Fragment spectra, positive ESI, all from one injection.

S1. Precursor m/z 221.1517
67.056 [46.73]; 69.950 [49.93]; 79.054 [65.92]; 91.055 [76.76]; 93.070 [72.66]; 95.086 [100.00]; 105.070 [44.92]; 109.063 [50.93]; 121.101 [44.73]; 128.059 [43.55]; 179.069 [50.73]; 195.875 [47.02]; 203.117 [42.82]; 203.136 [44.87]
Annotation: Best ion formula, uncertain: C14H21O2+. This spectrum alone may not be enough to confirm it.

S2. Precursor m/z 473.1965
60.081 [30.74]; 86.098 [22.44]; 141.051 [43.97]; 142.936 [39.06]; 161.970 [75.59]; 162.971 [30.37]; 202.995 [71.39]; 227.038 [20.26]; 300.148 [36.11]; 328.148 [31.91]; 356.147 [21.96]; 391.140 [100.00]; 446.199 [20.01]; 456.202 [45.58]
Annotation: Low-mass fragments fit 60.081 C3H10N+.

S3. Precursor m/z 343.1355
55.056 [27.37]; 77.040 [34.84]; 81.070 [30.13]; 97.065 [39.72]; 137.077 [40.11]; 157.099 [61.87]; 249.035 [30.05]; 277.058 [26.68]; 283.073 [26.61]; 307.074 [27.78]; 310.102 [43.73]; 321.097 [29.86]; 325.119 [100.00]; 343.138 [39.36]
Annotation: Low-mass fragments fit 81.070 C6H9+.

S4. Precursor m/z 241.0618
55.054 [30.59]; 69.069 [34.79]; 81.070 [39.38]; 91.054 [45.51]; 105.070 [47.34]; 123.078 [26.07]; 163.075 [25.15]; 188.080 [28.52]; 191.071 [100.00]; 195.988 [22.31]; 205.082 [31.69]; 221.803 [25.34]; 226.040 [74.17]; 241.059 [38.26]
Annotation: Low-mass fragments fit 105.070 C8H9+, 91.054 C7H7+, 81.070 C6H9+, 69.069 C5H9+, 55.054 C4H7+. Possible markers: 91.054 (benzyl or tropylium).

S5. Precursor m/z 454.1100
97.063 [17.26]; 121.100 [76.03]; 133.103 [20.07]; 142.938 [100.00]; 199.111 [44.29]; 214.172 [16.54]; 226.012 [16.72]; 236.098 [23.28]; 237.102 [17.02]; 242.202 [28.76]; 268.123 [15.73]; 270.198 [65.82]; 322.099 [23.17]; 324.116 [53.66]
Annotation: Low-mass fragments fit 121.100 C9H13+.

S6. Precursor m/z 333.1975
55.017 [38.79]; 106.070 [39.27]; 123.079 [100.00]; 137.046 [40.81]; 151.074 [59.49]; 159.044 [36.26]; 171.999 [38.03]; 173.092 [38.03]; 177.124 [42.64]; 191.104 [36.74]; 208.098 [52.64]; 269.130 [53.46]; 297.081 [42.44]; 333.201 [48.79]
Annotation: Low-mass fragments fit 55.017 C3H3O+.

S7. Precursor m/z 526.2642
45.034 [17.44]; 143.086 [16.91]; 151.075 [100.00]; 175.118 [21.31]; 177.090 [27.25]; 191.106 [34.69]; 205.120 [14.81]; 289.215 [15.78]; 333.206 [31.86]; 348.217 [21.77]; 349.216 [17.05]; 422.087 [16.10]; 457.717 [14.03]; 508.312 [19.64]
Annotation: Low-mass fragments fit 143.086 C11H11+, 45.034 C2H5O+.

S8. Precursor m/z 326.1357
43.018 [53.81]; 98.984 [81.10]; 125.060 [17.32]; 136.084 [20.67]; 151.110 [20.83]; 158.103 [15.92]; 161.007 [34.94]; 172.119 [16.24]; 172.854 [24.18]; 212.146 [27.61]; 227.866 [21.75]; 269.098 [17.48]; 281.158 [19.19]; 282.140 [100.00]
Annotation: Best ion formula, uncertain: C17H21NNaO4+. Some main peaks are unassigned, so the spectrum may be mixed.

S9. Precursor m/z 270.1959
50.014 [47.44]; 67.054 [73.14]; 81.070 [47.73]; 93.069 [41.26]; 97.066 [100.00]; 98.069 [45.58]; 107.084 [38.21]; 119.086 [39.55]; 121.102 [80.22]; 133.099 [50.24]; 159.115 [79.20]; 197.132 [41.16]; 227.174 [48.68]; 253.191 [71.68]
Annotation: Low-mass fragments fit 121.102 C9H13+, 119.086 C9H11+, 93.069 C7H9+, 81.070 C6H9+, 67.054 C5H7+.

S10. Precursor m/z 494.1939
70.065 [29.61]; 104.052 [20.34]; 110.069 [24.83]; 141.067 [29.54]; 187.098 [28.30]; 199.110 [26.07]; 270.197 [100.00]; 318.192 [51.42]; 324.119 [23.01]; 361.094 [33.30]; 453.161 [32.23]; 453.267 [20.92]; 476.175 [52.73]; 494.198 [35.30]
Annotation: Low-mass fragments fit 70.065 C4H8N+. Possible markers: 70.065 (proline immonium).

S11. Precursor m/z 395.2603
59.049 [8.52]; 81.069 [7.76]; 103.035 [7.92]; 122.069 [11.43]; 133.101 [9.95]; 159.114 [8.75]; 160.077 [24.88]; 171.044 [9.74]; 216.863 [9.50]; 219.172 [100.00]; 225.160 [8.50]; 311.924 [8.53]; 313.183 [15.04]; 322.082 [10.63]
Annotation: Low-mass fragments fit 133.101 C10H13+, 59.049 C3H7O+.

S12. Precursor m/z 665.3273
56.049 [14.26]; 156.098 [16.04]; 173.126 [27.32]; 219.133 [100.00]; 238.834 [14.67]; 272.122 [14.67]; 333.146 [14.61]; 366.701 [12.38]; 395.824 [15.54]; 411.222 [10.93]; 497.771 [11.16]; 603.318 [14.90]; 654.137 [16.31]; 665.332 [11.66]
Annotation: Low-mass fragments fit 56.049 C3H6N+.

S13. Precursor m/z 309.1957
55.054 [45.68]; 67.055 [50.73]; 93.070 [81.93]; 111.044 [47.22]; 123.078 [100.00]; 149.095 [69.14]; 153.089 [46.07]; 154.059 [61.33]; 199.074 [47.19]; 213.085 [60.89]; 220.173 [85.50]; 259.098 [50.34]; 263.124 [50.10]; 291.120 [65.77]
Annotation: Low-mass fragments fit 93.070 C7H9+, 55.054 C4H7+.

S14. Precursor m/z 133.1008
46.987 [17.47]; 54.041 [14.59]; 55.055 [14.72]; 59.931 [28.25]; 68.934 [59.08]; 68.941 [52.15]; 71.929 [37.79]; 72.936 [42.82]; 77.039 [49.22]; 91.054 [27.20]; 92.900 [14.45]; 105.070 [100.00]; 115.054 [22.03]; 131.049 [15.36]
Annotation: Composition C10H13+; not identified further. Some main peaks are unassigned, so the spectrum may be mixed.

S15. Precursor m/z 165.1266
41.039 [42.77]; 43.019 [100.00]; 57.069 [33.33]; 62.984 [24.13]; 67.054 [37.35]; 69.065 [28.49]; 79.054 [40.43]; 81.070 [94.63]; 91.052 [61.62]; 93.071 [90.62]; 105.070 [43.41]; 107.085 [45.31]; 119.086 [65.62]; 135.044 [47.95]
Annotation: Likely formula C11H16O ([M+H]+, ion C11H17O+). (p = 0.77).
Assigned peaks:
  119.086 C9H11+ (C2H6O lost)
  107.085 C8H11+ (C3H6O lost)
  105.070 C8H9+ (C3H8O lost)
  93.071 C7H9+ (C4H8O lost)
  81.070 C6H9+ (C5H8O lost)
  79.054 C6H7+ (C5H10O lost)
  67.054 C5H7+ (C6H10O lost)
  43.019 C2H3O+
  41.039 C3H5+

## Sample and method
Source: Homo sapiens
Acquired on: 6545 Q-TOF LC/MS
Study: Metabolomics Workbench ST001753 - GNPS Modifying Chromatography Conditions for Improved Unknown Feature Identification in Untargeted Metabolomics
Tags: GNPS
